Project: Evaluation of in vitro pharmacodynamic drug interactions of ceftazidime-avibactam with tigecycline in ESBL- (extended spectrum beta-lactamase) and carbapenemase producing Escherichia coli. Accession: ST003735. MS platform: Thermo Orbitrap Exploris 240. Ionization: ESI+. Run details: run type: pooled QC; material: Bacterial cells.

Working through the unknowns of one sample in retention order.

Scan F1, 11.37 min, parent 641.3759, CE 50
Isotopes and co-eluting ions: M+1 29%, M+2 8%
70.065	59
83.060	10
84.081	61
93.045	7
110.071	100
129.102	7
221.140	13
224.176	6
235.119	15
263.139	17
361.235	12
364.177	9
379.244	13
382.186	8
[M+H]+ of C32H48N8O6; a weak lead is CCC(C)C(NC(=O)C(N)CCCCN)C(=O)NC(Cc1cnc[nH]1)C(=O)N1CCCC1C(=O)NC(Cc1ccccc1)C(=O)O or something close to it. Likely class: Polypeptides.
Ranked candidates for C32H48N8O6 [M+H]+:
  CCC(C)C(NC(=O)C(N)CCCCN)C(=O)NC(Cc1cnc[nH]1)C(=O)N1CCCC1C(=O)NC(Cc1ccccc1)C(=O)O (24%)
  CC(C)CC(NC(=O)C(N)CCCCN)C(=O)NC(Cc1cnc[nH]1)C(=O)N1CCCC1C(=O)NC(Cc1ccccc1)C(=O)O (in silico) (4%)
  something else (72%)
Peaks:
  379.244 = C18H31N6O3+
  364.177 = C20H22N5O2+
  361.235 = C18H29N6O2+
  263.139 = C14H19N2O3+
  235.119 = C11H15N4O2+
  224.176 = C12H22N3O+
  129.102 = C6H13N2O+
  110.071 = C5H8N3+
  93.045 = C5H5N2+
  84.081 = C5H10N+
  83.060 = C4H7N2+
  70.065 = C4H8N+

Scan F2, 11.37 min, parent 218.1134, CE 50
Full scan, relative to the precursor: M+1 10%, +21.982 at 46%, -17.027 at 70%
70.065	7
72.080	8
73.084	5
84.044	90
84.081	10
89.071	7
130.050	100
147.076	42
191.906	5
Likely Alanyl-l-glutamine, CC(N)C(=O)NC(CCC(N)=O)C(=O)O or a close isomer (C8H15N3O4, [M+H]+). Likely class: Carboxylic acids and derivatives.
Ranked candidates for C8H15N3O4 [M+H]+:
  Alanyl-l-glutamine, CC(N)C(=O)NC(CCC(N)=O)C(=O)O (75%)
  something else (25%)
Peaks:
  147.076 = C5H11N2O3+ loss of C3H5NO
  130.050 = C5H8NO3+ loss of C3H8N2O
  89.071 = C3H9N2O+ loss of C5H7NO3
  84.081 = C5H10N+ loss of C3H6N2O4
  84.044 = C4H6NO+ loss of C4H10N2O3
  72.080 = C4H10N+ loss of C4H6N2O4
  70.065 = C4H8N+ loss of C4H8N2O4

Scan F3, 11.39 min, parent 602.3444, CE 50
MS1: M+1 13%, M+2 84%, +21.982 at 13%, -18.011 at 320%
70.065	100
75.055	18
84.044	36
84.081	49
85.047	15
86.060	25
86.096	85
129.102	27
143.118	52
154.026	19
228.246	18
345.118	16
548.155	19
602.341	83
Ion C24H45N10O8+, likely [M+H]+ of C24H44N10O8; structure open. Likely class: Polypeptides. The selected precursor is its M+1 isotope peak.

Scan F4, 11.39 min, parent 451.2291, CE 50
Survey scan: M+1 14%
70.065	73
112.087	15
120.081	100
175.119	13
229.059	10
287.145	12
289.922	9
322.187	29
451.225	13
[M+H]+ of C20H30N6O6; a weak lead is Arg-Phe-Glu, NC(N)=NCCCC(N)C(=O)NC(Cc1ccccc1)C(=O)NC(CCC(=O)O)C(=O)O or something close to it. Likely class: Polypeptides.
Ranked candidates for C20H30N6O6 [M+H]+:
  Arg-Phe-Glu, NC(N)=NCCCC(N)C(=O)NC(Cc1ccccc1)C(=O)NC(CCC(=O)O)C(=O)O (6%)
  Phe-Arg-Glu, NC(N)=NCCCC(NC(=O)C(N)Cc1ccccc1)C(=O)NC(CCC(=O)O)C(=O)O (4%)
  something else (90%)
Peaks:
  451.225 = precursor
  322.187 = C15H24N5O3+ loss of C5H7NO3
  175.119 = C6H15N4O2+
  120.081 = C8H10N+
  112.087 = C5H10N3+
  70.065 = C4H8N+

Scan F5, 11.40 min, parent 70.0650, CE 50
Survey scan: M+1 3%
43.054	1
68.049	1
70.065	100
The ion is C4H8N+. Possibly formed in the source.

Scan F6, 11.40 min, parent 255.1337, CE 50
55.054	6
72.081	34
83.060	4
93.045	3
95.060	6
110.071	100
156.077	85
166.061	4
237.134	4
Fragments with one fitting formula: 110.071 C5H8N3+, 95.060 C5H7N2+, 72.081 C4H10N+, 55.054 C4H7+. Commonly read as 110.071 (histidine immonium), though other structures fit. No formula scored well. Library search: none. The spectrum may be mixed.

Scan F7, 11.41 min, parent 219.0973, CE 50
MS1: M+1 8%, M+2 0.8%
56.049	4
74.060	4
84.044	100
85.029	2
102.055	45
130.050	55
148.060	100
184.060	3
Likely Alanine glutamate, CC(N)C(=O)NC(CCC(=O)O)C(=O)O or a close isomer (C8H14N2O5, [M+H]+). Likely class: Carboxylic acids and derivatives.
Ranked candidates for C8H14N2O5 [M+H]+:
  Alanine glutamate, CC(N)C(=O)NC(CCC(=O)O)C(=O)O (82%)
  something else (18%)
Peaks:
  148.060 = C5H10NO4+ loss of C3H5NO
  130.050 = C5H8NO3+ loss of C3H7NO2
  102.055 = C4H8NO2+ loss of C4H7NO3
  84.044 = C4H6NO+ loss of C4H9NO4
  74.060 = C3H8NO+ loss of C5H7NO4

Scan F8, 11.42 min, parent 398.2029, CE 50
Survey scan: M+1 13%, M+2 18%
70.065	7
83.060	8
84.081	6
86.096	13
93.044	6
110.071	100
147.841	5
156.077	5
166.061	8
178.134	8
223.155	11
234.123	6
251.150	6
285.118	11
[M+H]+ of C17H27N5O6; a weak lead is CCC(C)C(NC(=O)C(N)Cc1cnc[nH]1)C(=O)NC(CCC(=O)O)C(=O)O or something close to it.
Ranked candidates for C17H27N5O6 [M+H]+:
  CCC(C)C(NC(=O)C(N)Cc1cnc[nH]1)C(=O)NC(CCC(=O)O)C(=O)O (40%)
  CC(C)CC(NC(=O)C(N)Cc1cnc[nH]1)C(=O)NC(CCC(=O)O)C(=O)O (8%)
  something else (52%)
Peaks:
  285.118 = C11H17N4O5+ loss of C6H11NO
  251.150 = C12H19N4O2+ loss of C5H9NO4
  234.123 = C12H16N3O2+ loss of C5H12N2O4
  223.155 = C11H19N4O+ loss of C6H9NO5
  178.134 = C10H16N3+
  166.061 = C7H8N3O2+
  156.077 = C6H10N3O2+
  110.071 = C5H8N3+
  93.044 = C5H5N2+
  86.096 = C5H12N+
  84.081 = C5H10N+
  83.060 = C4H7N2+
  70.065 = C4H8N+

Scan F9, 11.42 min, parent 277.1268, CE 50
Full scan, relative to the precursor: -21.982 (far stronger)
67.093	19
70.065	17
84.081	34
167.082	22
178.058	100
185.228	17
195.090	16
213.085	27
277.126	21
Ion C11H18N4NaO3+, likely [M+Na]+ of C11H18N4O3; structure open. Likely class: Carboxylic acids and derivatives. This ion alone may not settle the call.
Peaks:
  277.126 = precursor
  178.058 = C6H9N3NaO2+ loss of C5H9NO
  167.082 = C8H11N2O2+ loss of C3H7N2NaO
  84.081 = C5H10N+ loss of C6H8N3NaO3
  70.065 = C4H8N+

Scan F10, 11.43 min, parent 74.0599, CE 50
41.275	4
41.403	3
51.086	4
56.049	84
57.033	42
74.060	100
Ion C3H8NO+, likely [M+H]+ of C3H7NO; structure open.
Ranked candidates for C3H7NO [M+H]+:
  Aminoacetone, CC(=O)CN (39%)
  Propanamide, CCC(N)=O (9%)
  2-aminoprop-2-en-1-ol, C=C(N)CO (3%)
  something else (49%)
Peaks:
  74.060 = precursor
  57.033 = C3H5O+ loss of NH3
  56.049 = C3H6N+ loss of H2O

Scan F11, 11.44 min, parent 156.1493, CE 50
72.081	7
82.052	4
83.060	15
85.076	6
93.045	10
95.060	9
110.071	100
Ion C8H18N3+, likely [M+H]+ of C8H17N3; structure open. Some main peaks are unassigned, so the spectrum may be mixed. The spectrum may be mixed.

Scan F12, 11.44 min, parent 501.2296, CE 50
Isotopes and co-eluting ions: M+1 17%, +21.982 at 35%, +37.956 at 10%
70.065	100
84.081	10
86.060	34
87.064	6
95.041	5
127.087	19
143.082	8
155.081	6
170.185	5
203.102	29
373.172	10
Ion C20H33N6O9+, likely [M+H]+ of C20H32N6O9; structure open.
Peaks:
  373.172 = C15H25N4O7+ loss of C5H8N2O2
  203.102 = C8H15N2O4+
  155.081 = C7H11N2O2+
  143.082 = C6H11N2O2+
  127.087 = C6H11N2O+
  86.060 = C4H8NO+
  84.081 = C5H10N+
  70.065 = C4H8N+

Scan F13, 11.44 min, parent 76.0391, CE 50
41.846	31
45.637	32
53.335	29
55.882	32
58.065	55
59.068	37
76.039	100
Best ion formula, uncertain: C2H6NO2+. Possibly formed in the source. Some main peaks are unassigned, so the spectrum may be mixed.

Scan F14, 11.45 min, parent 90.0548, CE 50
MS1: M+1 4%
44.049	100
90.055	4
Ion C3H8NO2+, likely [M+H]+ of C3H7NO2; structure open. Likely class: Carboxylic acids and derivatives.
Ranked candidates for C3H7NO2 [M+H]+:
  Alanine, CC(N)C(=O)O (26%)
  Sarcosine, CNCC(=O)O (13%)
  something else (61%)
Peaks:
  90.055 = precursor
  44.049 = C2H6N+ loss of CH2O2

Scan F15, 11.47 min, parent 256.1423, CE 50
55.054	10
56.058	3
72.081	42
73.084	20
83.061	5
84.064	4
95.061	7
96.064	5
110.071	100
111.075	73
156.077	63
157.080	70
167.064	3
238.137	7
Fragments with one fitting formula: 110.071 C5H8N3+, 83.061 C4H7N2+, 72.081 C4H10N+, 55.054 C4H7+. Commonly read as 110.071 (histidine immonium), though other structures fit. No formula scored well. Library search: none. The spectrum may be mixed.

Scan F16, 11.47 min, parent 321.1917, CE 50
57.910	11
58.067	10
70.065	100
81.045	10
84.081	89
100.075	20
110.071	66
Tentative formulas, best first: C16H25N4O3+, score 0.81. The first would be C16H24N4O3 as [M+H]+. Under C16H25N4O3+: peaks explained: 110.071 C5H8N3+, 100.075 C5H10NO+, 84.081 C5H10N+, 81.045 C4H5N2+, 70.065 C4H8N+. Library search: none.

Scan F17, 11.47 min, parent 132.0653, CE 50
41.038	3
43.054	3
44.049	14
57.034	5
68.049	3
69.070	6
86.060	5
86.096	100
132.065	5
The ion is C5H10NO3+. Some main peaks are unassigned, so the spectrum may be mixed. The spectrum may be mixed.

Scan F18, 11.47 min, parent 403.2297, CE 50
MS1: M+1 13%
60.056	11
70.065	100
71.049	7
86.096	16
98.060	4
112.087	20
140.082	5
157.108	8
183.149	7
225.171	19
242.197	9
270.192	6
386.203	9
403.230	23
[M+H]+ of C16H30N6O6; a weak lead is Arg-Ile-Asp, CCC(C)C(NC(=O)C(N)CCCN=C(N)N)C(=O)NC(CC(=O)O)C(=O)O or something close to it. Likely class: Polypeptides.
Ranked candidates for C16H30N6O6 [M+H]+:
  Arg-Ile-Asp, CCC(C)C(NC(=O)C(N)CCCN=C(N)N)C(=O)NC(CC(=O)O)C(=O)O (27%)
  Arg-Leu-Asp, CC(C)CC(NC(=O)C(N)CCCN=C(N)N)C(=O)NC(CC(=O)O)C(=O)O (6%)
  something else (67%)
Peaks:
  403.230 = precursor
  386.203 = C16H28N5O6+ loss of NH3
  270.192 = C12H24N5O2+ loss of C4H7NO4
  242.197 = C11H24N5O+ loss of C5H7NO5
  225.171 = C11H21N4O+ loss of C5H10N2O5
  183.149 = C10H19N2O+
  157.108 = C6H13N4O+
  140.082 = C6H10N3O+
  112.087 = C5H10N3+
  98.060 = C5H8NO+
  86.096 = C5H12N+
  71.049 = C4H7O+
  70.065 = C4H8N+

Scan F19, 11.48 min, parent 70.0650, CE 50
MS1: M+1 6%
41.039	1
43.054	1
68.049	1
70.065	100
The ion is C4H8N+. Possibly formed in the source.
Peaks:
  70.065 = precursor
  43.054 = C3H7+ loss of HCN
  41.039 = C3H5+ loss of CH3N

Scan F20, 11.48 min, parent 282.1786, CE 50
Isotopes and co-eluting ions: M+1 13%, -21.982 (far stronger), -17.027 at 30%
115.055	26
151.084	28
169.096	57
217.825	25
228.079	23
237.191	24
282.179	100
The ion is C12H25N3NaO3+. This scan alone may not settle the call.

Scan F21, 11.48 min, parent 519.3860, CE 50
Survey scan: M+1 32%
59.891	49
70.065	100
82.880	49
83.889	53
The ion is C24H51N6O6+. This scan alone may not settle the call. Some main peaks are unassigned, so the spectrum may be mixed.

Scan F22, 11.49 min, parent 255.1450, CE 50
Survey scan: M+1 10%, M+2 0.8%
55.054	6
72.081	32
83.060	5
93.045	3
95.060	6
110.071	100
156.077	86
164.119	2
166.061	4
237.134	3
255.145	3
Likely valylhistidine, CC(C)C(N)C(=O)NC(Cc1cnc[nH]1)C(=O)O or a close isomer (C11H18N4O3, [M+H]+). Likely class: Carboxylic acids and derivatives.
Ranked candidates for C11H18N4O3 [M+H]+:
  valylhistidine, CC(C)C(N)C(=O)NC(Cc1cnc[nH]1)C(=O)O (73%)
  something else (27%)
Peaks:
  255.145 = precursor
  156.077 = C6H10N3O2+ loss of C5H9NO
  110.071 = C5H8N3+ loss of C6H11NO3
  95.060 = C5H7N2+ loss of C6H12N2O3
  83.060 = C4H7N2+ loss of C7H12N2O3
  72.081 = C4H10N+ loss of C7H9N3O3
  55.054 = C4H7+

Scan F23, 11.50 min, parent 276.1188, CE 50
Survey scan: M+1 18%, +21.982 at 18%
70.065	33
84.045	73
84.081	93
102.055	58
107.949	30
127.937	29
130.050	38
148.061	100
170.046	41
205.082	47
Ion C10H18N3O6+, likely [M+H]+ of C10H17N3O6; structure open.
Peaks:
  205.082 = C7H13N2O5+ loss of C3H5NO
  148.061 = C5H10NO4+ loss of C5H8N2O2
  130.050 = C5H8NO3+ loss of C5H10N2O3
  102.055 = C4H8NO2+ loss of C6H10N2O4
  84.081 = C5H10N+ loss of C5H8N2O6
  84.045 = C4H6NO+ loss of C6H12N2O5
  70.065 = C4H8N+

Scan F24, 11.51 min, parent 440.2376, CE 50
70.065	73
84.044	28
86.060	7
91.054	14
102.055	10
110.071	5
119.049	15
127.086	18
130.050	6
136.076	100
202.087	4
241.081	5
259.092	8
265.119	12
Fragments with one fitting formula: 136.076 C8H10NO+, 130.050 C5H8NO3+, 127.086 C6H11N2O+, 102.055 C4H8NO2+, 91.054 C7H7+, 86.060 C4H8NO+, 84.044 C4H6NO+, 70.065 C4H8N+. Commonly read as 136.076 (tyrosine immonium), 84.044 (glutamate or glutamine fragment), 70.065 (proline immonium), though other structures fit. No formula scored well. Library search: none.

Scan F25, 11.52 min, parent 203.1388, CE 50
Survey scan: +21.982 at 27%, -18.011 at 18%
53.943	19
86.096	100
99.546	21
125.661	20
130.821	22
Ion C9H19N2O3+, likely [M+H]+ of C9H18N2O3; structure open. Likely class: Carboxylic acids and derivatives. This scan alone may not settle the call.
Ranked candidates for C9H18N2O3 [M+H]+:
  Ala-Ile, CCC(C)C(NC(=O)C(C)N)C(=O)O (22%)
  Ala-Leu, CC(C)CC(NC(=O)C(C)N)C(=O)O (4%)
  something else (74%)
Peaks:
  86.096 = C5H12N+ loss of C4H7NO3

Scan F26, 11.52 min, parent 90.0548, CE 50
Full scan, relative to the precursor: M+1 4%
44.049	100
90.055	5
Ion C3H8NO2+, likely [M+H]+ of C3H7NO2; structure open. This scan alone may not settle the call.
Ranked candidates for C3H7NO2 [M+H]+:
  Alanine, CC(N)C(=O)O (31%)
  something else (69%)
Peaks:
  90.055 = precursor
  44.049 = C2H6N+ loss of CH2O2

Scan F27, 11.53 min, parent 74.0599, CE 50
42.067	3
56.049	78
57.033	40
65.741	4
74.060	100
Ion C3H8NO+, likely [M+H]+ of C3H7NO; structure open.
Ranked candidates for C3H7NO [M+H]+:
  Aminoacetone, CC(=O)CN (46%)
  something else (54%)
Peaks:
  74.060 = precursor
  57.033 = C3H5O+ loss of NH3
  56.049 = C3H6N+ loss of H2O

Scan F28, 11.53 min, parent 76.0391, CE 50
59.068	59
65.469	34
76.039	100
Best ion formula, uncertain: C2H6NO2+. This scan alone may not settle the call.

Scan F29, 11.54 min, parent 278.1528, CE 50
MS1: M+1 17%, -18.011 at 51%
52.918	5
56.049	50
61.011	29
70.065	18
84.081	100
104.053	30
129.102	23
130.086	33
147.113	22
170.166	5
[M+H]+ of C11H23N3O3S; a weak lead is methionyllysine, CSCCC(N)C(=O)NC(CCCCN)C(=O)O or something close to it.
Ranked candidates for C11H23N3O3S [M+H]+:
  methionyllysine, CSCCC(N)C(=O)NC(CCCCN)C(=O)O (66%)
  something else (34%)
Peaks:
  147.113 = C6H15N2O2+ loss of C5H9NOS
  130.086 = C6H12NO2+ loss of C5H12N2OS
  129.102 = C6H13N2O+ loss of C5H11NO2S
  104.053 = C4H10NS+ loss of C7H14N2O3
  84.081 = C5H10N+ loss of C6H14N2O3S
  70.065 = C4H8N+
  61.011 = C2H5S+
  56.049 = C3H6N+
